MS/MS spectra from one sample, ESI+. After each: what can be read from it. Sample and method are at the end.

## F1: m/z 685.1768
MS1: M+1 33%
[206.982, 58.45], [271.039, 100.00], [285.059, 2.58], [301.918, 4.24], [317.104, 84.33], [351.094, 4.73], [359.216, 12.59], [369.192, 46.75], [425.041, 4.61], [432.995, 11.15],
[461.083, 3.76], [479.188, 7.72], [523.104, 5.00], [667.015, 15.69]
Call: Formula candidates: C25H39N2O16P2+, score 0.16. Eluted at 55.1 min. Energy setting: 35.

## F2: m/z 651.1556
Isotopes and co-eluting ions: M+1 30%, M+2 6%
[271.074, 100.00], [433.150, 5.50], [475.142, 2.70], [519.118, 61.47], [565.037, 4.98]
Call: Composition C29H31O17+; not identified further. A better scan would help confirm this. Eluted at 54.9 min. Energy setting: 35.
Fragment ions: 271.074 C19H11O2+; 433.150 C22H25O9+

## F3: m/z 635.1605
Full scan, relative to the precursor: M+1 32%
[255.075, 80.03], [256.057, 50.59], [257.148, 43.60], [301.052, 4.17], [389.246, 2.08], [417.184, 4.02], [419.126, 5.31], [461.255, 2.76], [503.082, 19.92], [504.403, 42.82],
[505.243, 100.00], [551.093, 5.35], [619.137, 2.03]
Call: Tentative composition C27H32NaO16+. A better scan would help confirm this. Much of the strong signal is not assigned to this ion. Eluted at 53.8 min. Energy setting: 35.

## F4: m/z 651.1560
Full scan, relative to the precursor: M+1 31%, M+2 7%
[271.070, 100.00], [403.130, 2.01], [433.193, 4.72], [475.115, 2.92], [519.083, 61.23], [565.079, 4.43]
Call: Composition C29H31O17+; not identified further. A better scan would help confirm this. Much of the strong signal is not assigned to this ion. Eluted at 54.4 min. Energy setting: 35.

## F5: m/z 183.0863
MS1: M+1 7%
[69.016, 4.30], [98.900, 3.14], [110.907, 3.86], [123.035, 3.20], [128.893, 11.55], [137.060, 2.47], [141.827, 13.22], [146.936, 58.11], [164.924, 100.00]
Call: Tentative composition C6H15O6+. A better scan would help confirm this. Much of the strong signal is not assigned to this ion. Eluted at 55.3 min. Energy setting: 35.

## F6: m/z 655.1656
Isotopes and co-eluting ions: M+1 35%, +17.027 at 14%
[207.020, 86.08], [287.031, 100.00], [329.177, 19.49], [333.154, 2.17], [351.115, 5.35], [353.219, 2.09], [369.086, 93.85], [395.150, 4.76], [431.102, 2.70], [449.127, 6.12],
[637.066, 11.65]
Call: Formula candidates: C24H37N2O15P2+, score 0.12. Eluted at 54.4 min. Energy setting: 35.

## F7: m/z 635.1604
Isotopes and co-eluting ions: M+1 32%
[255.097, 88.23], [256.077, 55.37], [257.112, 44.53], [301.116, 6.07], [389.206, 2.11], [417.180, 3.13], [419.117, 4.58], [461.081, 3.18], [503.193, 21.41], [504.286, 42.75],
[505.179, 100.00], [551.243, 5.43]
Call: Tentative composition C27H32NaO16+. A better scan would help confirm this. Much of the strong signal is not assigned to this ion. Eluted at 53.9 min. Energy setting: 35.

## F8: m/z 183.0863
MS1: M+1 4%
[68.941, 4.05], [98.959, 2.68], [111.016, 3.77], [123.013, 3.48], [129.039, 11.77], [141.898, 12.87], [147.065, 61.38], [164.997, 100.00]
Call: Tentative composition C6H15O6+. Much of the strong signal is not assigned to this ion. Eluted at 55.2 min. Energy setting: 35.

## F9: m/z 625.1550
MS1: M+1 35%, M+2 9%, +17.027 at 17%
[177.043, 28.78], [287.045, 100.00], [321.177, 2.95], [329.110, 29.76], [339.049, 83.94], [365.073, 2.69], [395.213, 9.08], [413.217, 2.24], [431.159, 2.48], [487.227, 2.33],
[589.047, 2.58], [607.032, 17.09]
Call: Formula candidates: C23H35N2O14P2+, score 0.13. Eluted at 54.9 min. Energy setting: 35.

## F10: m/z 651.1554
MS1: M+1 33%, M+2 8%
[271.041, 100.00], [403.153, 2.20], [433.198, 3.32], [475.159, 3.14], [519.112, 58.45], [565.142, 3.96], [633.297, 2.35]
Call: Composition C29H31O17+; not identified further. A better scan would help confirm this. Eluted at 54.8 min. Energy setting: 35.

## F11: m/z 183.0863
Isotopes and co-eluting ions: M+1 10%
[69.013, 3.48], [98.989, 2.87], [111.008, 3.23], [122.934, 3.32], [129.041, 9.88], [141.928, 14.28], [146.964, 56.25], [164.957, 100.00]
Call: Tentative composition C6H15O6+. A better scan would help confirm this. Much of the strong signal is not assigned to this ion. Eluted at 55.2 min. Energy setting: 35.

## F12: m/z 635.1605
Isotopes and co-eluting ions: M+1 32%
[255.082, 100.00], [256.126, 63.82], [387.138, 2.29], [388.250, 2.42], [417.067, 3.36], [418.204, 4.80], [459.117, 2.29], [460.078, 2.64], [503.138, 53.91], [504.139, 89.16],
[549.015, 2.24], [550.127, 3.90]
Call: Tentative composition C27H32NaO16+. A better scan would help confirm this. Eluted at 53.8 min. Energy setting: 35.

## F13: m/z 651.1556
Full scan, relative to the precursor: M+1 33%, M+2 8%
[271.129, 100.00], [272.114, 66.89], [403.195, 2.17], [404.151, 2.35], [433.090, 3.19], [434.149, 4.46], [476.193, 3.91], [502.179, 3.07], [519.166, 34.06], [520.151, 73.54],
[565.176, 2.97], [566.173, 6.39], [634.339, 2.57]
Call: Formula candidates: C21H37N2O17P2+, score 0.09. Eluted at 53.9 min. Energy setting: 35.

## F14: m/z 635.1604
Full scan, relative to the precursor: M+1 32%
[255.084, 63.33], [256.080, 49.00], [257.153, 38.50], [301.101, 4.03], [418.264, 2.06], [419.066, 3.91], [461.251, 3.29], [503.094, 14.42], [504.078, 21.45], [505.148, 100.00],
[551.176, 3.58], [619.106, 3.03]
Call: Tentative composition C27H32NaO16+. A better scan would help confirm this. Eluted at 53.8 min. Energy setting: 35.
Fragment ions: 255.084 C10H16NaO6+; 257.153 C17H21O2+; 301.101 C24H13+

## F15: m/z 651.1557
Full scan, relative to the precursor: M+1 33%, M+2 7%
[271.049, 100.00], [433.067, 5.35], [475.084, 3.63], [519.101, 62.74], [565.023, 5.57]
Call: Composition C29H31O17+; not identified further. A better scan would help confirm this. Much of the strong signal is not assigned to this ion. Eluted at 54.4 min. Energy setting: 35.

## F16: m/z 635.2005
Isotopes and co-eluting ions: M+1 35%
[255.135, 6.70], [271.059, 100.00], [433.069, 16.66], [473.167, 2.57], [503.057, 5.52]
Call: Formula candidates: C34H32N2NaO9+, score 0.20. Eluted at 54.6 min. Energy setting: 35.

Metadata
Listed for the study as a whole: Petroselinum crispum, blank sample
MS platform: LTQ-FT (Thermo Fisher Scientific)
This injection: tissue: shoot; treatment: greenhouse grown, 34S labeled; cultivar: Paramount
Title: LC-MS analysis of parsley
Repository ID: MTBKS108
